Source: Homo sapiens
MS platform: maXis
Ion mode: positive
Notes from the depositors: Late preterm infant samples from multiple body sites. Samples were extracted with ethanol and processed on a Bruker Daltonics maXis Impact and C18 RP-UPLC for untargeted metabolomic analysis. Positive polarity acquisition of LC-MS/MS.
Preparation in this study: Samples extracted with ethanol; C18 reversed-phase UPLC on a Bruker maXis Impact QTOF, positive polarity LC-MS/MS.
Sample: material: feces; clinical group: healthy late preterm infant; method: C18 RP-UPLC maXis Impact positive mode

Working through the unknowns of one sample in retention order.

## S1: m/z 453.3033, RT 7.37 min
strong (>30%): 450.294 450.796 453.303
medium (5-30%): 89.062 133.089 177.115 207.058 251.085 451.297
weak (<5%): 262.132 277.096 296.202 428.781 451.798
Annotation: Best ion formula, uncertain: C22H45O9+. This spectrum alone may not be enough to confirm it. Some main peaks are unassigned, so the spectrum may be mixed.

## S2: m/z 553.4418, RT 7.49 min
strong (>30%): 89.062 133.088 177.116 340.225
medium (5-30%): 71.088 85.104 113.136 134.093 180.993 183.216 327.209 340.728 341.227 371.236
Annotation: Best ion formula, uncertain: C28H61N2O8+. Another ion of the same compound would help confirm this.
Peak formulas, by exact mass: 371.236 C15H35N2O8+

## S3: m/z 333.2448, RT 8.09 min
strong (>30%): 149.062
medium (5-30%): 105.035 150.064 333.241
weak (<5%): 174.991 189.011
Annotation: Best ion formula, uncertain: C21H33O3+. A better scan would help confirm this.
Peak formulas, by exact mass: 105.035 C7H5O+; 149.062 C9H9O2+; 333.241 C21H33O3+ precursor

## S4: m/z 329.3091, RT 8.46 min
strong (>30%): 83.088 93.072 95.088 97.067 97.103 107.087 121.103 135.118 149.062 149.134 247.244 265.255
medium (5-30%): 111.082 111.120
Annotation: [M+H]+ of C20H40O3; a weak lead is ethyl 9-hydroxyoctadecanoate, CCCCCCCCCC(O)CCCCCCCC(=O)OCC or something close to it.
Peak formulas, by exact mass: 83.088 C6H11+; 93.072 C7H9+; 95.088 C7H11+; 97.067 C6H9O+; 107.087 C8H11+; 111.082 C7H11O+; 121.103 C9H13+; 135.118 C10H15+; 149.134 C11H17+; 247.244 C18H31+ loss of C2H10O3; 265.255 C18H33O+ loss of C2H8O2
Structure candidates for C20H40O3 [M+H]+, most likely first: ethyl 18-hydroxyoctadecanoate, CCOC(=O)CCCCCCCCCCCCCCCCCO: 0.07; ethyl 12-hydroxyoctadecanoate, CCCCCCC(O)CCCCCCCCCCC(=O)OCC: 0.05; ethyl 10-hydroxyoctadecanoate, CCCCCCCCC(O)CCCCCCCCC(=O)OCC: 0.03; ethyl 9-hydroxyoctadecanoate, CCCCCCCCCC(O)CCCCCCCC(=O)OCC: 0.03; none of these: 0.82

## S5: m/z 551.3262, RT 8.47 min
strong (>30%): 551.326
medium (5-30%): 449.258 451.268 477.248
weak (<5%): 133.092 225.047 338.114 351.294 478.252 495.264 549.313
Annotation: Best ion formula, uncertain: C33H44FN2O4+. A better scan would help confirm this.
Peak formulas, by exact mass: 477.248 C30H34FO4+ loss of C3H10N2; 495.264 C29H36FN2O4+ loss of C4H8; 551.326 C33H44FN2O4+ precursor
Structure candidates for C33H43FN2O4 [M+H]+, most likely first: Cc1nc2c(cc(C3CCC(C)(C)CC3)n2C)c(-c2cc(F)c3c(c2C)CCCO3)c1C(OC(C)(C)C)C(=O)O: 0.27; none of these: 0.73

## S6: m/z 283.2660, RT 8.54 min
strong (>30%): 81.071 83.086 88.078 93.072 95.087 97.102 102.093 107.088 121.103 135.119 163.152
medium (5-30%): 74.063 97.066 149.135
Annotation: Ion formula C18H35O2+; adduct and structure open.
Peak formulas, by exact mass: 81.071 C6H9+; 83.086 C6H11+; 93.072 C7H9+; 95.087 C7H11+; 97.066 C6H9O+; 97.102 C7H13+; 135.119 C10H15+

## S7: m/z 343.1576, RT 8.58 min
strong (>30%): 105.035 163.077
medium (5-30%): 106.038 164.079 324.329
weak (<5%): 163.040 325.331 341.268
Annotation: Tentatively Di(propylene glycol) dibenzoate, CC(COCC(C)OC(=O)c1ccccc1)OC(=O)c1ccccc1 (C20H22O5, [M+H]+).
Peak formulas, by exact mass: 105.035 C7H5O+; 163.077 C10H11O2+
Structure candidates for C20H22O5 [M+H]+, most likely first: Di(propylene glycol) dibenzoate, CC(COCC(C)OC(=O)c1ccccc1)OC(=O)c1ccccc1: 0.60; 2-(2-benzoyloxypropoxy)propyl benzoate, CC(COC(=O)c1ccccc1)OCC(C)OC(=O)c1ccccc1: 0.11; 3-(3-benzoyloxypropoxy)propyl benzoate, O=C(OCCCOCCCOC(=O)c1ccccc1)c1ccccc1: 0.10; 2-(1-benzoyloxypropan-2-yloxy)propyl benzoate, CC(COC(=O)c1ccccc1)OC(C)COC(=O)c1ccccc1: 0.09; none of these: 0.10

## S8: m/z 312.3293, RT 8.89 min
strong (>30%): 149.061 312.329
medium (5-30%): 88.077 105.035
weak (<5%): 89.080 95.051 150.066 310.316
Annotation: Best ion formula, uncertain: C20H42NO+. A better scan would help confirm this.

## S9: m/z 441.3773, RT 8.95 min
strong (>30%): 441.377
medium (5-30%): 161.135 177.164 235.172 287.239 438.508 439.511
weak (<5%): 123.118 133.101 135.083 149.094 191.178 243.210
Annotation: Best ion formula, uncertain: C30H49O2+. A better scan would help confirm this.

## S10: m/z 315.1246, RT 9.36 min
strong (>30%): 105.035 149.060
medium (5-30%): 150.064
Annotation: Likely Diethylene glycol dibenzoate, O=C(OCCOCCOC(=O)c1ccccc1)c1ccccc1 or a close isomer (C18H18O5, [M+H]+).
Peak formulas, by exact mass: 105.035 C7H5O+; 149.060 C9H9O2+
Structure candidates for C18H18O5 [M+H]+, most likely first: Diethylene glycol dibenzoate, O=C(OCCOCCOC(=O)c1ccccc1)c1ccccc1: 0.45; none of these: 0.55

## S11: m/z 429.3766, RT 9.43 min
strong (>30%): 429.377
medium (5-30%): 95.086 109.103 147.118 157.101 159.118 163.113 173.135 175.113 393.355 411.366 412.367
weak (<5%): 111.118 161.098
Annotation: Likely formula C29H48O2 ([M+H]+, ion C29H49O2+).
Peak formulas, by exact mass: 95.086 C7H11+; 109.103 C8H13+; 111.118 C8H15+; 147.118 C11H15+; 157.101 C12H13+; 159.118 C12H15+; 161.098 C11H13O+; 163.113 C11H15O+; 175.113 C12H15O+; 393.355 C29H45+ loss of 2 H2O; 411.366 C29H47O+ loss of H2O; 429.377 C29H49O2+ precursor
Structure candidates for C29H48O2 [M+H]+, most likely first: CCC(CCC(C)C1CCC2C3C(=O)C=C4CC(O)CCC4(C)C3CCC12C)C(C)C: 0.28; CCC(CCC(C)C1CCC2C3C(C=O)=C4CC(O)CCC4(C)C3CCC12C)C(C)C: 0.04; 6alpha-hydroxystigmast-4-en-3-one, CCC(CCC(C)C1CCC2C3CC(O)C4=CC(=O)CCC4(C)C3CCC12C)C(C)C: 0.03; none of these: 0.65

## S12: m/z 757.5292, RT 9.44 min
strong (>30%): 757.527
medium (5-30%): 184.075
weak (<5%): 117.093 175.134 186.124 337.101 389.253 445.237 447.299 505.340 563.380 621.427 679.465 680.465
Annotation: Best ion formula, uncertain: C42H75N2NaO6P+. Another ion of the same compound would help confirm this.
Peak formulas, by exact mass: 117.093 C6H13O2+; 175.134 C9H19O3+; 186.124 C11H17NNa+; 757.527 C42H75N2NaO6P+ precursor

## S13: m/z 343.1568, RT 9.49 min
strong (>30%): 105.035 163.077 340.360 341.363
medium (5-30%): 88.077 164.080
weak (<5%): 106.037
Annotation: Ion formula C20H23O5+; adduct and structure open. Some main peaks are unassigned, so the spectrum may be mixed.

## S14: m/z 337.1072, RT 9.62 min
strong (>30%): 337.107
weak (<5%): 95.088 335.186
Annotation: Best ion formula, uncertain: C18H18NaO5+. A better scan would help confirm this.

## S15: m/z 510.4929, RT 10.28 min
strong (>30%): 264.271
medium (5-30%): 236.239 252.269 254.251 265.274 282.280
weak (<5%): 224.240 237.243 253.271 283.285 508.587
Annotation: A weak lead: Cer 32:1;O2, C32H63NO3, [M+H]+.
Peak formulas, by exact mass: 224.240 C15H30N+; 236.239 C16H30N+; 252.269 C17H34N+; 254.251 C16H32NO+; 264.271 C18H34N+; 282.280 C18H36NO+

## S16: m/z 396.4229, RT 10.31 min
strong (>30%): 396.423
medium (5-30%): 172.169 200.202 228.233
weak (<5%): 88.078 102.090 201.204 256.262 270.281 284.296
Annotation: Best ion formula, uncertain: C26H54NO+. A better scan would help confirm this.
Peak formulas, by exact mass: 102.090 C5H12NO+; 172.169 C10H22NO+; 200.202 C12H26NO+; 228.233 C14H30NO+; 256.262 C16H34NO+; 270.281 C17H36NO+; 284.296 C18H38NO+; 396.423 C26H54NO+ precursor
Structure candidates for C26H53NO [M+H]+, most likely first: N-octadecyloctanamide, CCCCCCCCCCCCCCCCCCNC(=O)CCCCCCC: 0.18; 2,3-dimethyl-N-octadecylhexanamide, CCCCCCCCCCCCCCCCCCNC(=O)C(C)C(C)CCC: 0.09; 2-ethyl-N-octadecylhexanamide, CCCCCCCCCCCCCCCCCCNC(=O)C(CC)CCCC: 0.03; none of these: 0.70

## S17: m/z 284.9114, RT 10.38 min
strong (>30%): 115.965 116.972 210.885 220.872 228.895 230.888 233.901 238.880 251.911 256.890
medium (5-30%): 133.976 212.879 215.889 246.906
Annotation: Reads as inorganic or metal-containing ion.

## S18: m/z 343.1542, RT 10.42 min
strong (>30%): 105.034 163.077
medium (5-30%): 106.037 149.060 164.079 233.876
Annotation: Tentatively Di(propylene glycol) dibenzoate, CC(COCC(C)OC(=O)c1ccccc1)OC(=O)c1ccccc1 (C20H22O5, [M+H]+). Likely class: Benzene and substituted derivatives.
Peak formulas, by exact mass: 105.034 C7H5O+; 149.060 C9H9O2+; 163.077 C10H11O2+
Structure candidates for C20H22O5 [M+H]+, most likely first: Di(propylene glycol) dibenzoate, CC(COCC(C)OC(=O)c1ccccc1)OC(=O)c1ccccc1: 0.60; 2-(2-benzoyloxypropoxy)propyl benzoate, CC(COC(=O)c1ccccc1)OCC(C)OC(=O)c1ccccc1: 0.11; 3-(3-benzoyloxypropoxy)propyl benzoate, O=C(OCCCOCCCOC(=O)c1ccccc1)c1ccccc1: 0.10; 2-(1-benzoyloxypropan-2-yloxy)propyl benzoate, CC(COC(=O)c1ccccc1)OC(C)COC(=O)c1ccccc1: 0.09; none of these: 0.10

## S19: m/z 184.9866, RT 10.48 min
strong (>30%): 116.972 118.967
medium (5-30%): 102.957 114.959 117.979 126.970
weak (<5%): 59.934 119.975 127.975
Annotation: Reads as inorganic or metal-containing ion.

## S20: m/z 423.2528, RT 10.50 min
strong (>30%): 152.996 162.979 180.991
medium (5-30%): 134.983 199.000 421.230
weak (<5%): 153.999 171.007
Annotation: Likely formula C20H39O7P ([M+H]+, ion C20H40O7P+). A better scan would help confirm this.
Peak formulas, by exact mass: 134.983 C3H4O4P+; 152.996 C3H6O5P+; 162.979 C4H4O5P+; 180.991 C4H6O6P+; 199.000 C4H8O7P+
Structure candidates for C20H39O7P [M+H]+, most likely first: dibutyl 2-dibutoxyphosphorylbutanedioate, CCCCOC(=O)CC(C(=O)OCCCC)P(=O)(OCCCC)OCCCC: 0.26; (1,4-dioctoxy-1,4-dioxobutan-2-yl)phosphonic acid, CCCCCCCCOC(=O)CC(C(=O)OCCCCCCCC)P(=O)(O)O: 0.10; none of these: 0.64

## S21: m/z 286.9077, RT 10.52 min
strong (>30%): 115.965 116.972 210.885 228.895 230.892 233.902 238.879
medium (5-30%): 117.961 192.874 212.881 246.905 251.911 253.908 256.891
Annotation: Reads as inorganic or metal-containing ion.

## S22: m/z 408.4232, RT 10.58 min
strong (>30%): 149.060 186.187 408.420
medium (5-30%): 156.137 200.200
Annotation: [M+H]+ of C27H53NO; a weak lead is N-pentyldocos-11-enamide, CCCCCCCCCCC=CCCCCCCCCCC(=O)NCCCCC or something close to it. A better scan would help confirm this.
Peak formulas, by exact mass: 156.137 C9H18NO+; 186.187 C11H24NO+; 200.200 C12H26NO+; 408.420 C27H54NO+ precursor
Structure candidates for C27H53NO [M+H]+, most likely first: N-pentyldocos-11-enamide, CCCCCCCCCCC=CCCCCCCCCCC(=O)NCCCCC: 0.60; none of these: 0.40

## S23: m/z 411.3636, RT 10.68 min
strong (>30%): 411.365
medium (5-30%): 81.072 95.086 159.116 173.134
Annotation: Ion formula C29H47O+; adduct and structure open. A better scan would help confirm this.
Peak formulas, by exact mass: 95.086 C7H11+; 159.116 C12H15+; 173.134 C13H17+; 411.365 C29H47O+ precursor
Structure candidates, most likely first: Stigmasta-3,5-dien-7-one, CCC(CCC(C)C1CCC2C3C(=O)C=C4C=CCCC4(C)C3CCC12C)C(C)C as [M+H]+: 0.15; 6alpha-hydroxystigmast-4-en-3-one, CCC(CCC(C)C1CCC2C3CC(O)C4=CC(=O)CCC4(C)C3CCC12C)C(C)C as [M+H-H2O]+: 0.08; CCC(CCC(C)C1CCC2C3C(=O)C=C4CC(O)CCC4(C)C3CCC12C)C(C)C as [M+H-H2O]+: 0.06; CCC(CCC(C)C1CCC2C3=CC=C4CC(O)C=CC4(C)C3CCC21C)C(C)C as [M+H]+: 0.04; CCC(CCC(C)C1CCC2C3CC(=O)C4=CC=CCC4(C)C3CCC12C)C(C)C as [M+H]+: 0.03; none of these: 0.64

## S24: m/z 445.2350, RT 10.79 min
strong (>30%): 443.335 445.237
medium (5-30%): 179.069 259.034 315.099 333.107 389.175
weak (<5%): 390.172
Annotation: Best ion formula, uncertain: C20H39NaO7P+. Some main peaks are unassigned, so the spectrum may be mixed.

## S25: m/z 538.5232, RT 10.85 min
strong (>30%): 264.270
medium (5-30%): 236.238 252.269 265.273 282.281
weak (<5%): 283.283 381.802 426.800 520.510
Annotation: A weak lead: Cer 34:1;O2, C34H67NO3, [M+H]+. A better scan would help confirm this.
Peak formulas, by exact mass: 236.238 C16H30N+; 252.269 C17H34N+; 264.270 C18H34N+; 282.281 C18H36NO+

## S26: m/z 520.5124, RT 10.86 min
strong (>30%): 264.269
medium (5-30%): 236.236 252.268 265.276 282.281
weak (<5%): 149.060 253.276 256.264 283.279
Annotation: Likely the lipid Cer 34:1;O2 (C34H67NO3, [M+H-H2O]+).
Peak formulas, by exact mass: 236.236 C16H30N+; 252.268 C17H34N+; 264.269 C18H34N+; 282.281 C18H36NO+

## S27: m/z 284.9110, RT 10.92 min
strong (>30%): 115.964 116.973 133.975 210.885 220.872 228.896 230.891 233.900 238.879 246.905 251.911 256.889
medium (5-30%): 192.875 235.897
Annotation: Reads as inorganic or metal-containing ion.

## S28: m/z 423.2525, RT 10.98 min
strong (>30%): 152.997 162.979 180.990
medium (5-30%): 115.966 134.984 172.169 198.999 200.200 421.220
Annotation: Tentatively dibutyl 2-dibutoxyphosphorylbutanedioate, CCCCOC(=O)CC(C(=O)OCCCC)P(=O)(OCCCC)OCCCC (C20H39O7P, [M+H]+). A better scan would help confirm this.
Peak formulas, by exact mass: 134.984 C3H4O4P+; 152.997 C3H6O5P+; 162.979 C4H4O5P+; 180.990 C4H6O6P+; 198.999 C4H8O7P+
Structure candidates for C20H39O7P [M+H]+, most likely first: dibutyl 2-dibutoxyphosphorylbutanedioate, CCCCOC(=O)CC(C(=O)OCCCC)P(=O)(OCCCC)OCCCC: 0.55; none of these: 0.45

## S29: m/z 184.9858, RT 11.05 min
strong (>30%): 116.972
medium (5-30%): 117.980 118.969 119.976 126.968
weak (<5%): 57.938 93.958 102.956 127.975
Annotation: Reads as inorganic or metal-containing ion.
